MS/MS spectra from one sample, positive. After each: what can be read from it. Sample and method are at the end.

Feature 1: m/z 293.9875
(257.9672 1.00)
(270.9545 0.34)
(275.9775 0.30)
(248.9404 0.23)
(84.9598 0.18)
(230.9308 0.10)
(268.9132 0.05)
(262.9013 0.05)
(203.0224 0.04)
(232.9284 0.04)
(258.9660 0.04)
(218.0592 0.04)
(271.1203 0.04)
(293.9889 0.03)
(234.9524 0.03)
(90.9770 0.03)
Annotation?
Reads as inorganic or metal-containing ion. (p = 0.80). Eluted at 179 s.

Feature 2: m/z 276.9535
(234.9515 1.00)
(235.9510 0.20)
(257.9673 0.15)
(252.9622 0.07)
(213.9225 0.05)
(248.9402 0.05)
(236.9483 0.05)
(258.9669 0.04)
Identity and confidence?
Reads as inorganic or metal-containing ion. (p = 0.80). Eluted at 180 s.

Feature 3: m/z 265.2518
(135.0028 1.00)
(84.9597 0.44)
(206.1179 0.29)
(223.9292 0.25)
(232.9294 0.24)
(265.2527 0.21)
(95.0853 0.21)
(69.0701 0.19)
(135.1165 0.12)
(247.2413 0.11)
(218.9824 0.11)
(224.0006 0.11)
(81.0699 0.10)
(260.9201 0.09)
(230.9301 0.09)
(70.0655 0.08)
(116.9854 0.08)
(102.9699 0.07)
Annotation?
Best ion formula, uncertain: C18H33O+. Another ion of the same compound would help confirm this. Much of the strong signal is not assigned to this ion. Eluted at 180 s.

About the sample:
Mass spectrometer: Q Exactive
Study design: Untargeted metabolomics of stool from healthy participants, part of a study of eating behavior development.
Run type: standard
Method: C18 RP-UHPLC, Q Exactive, positive mode
Title: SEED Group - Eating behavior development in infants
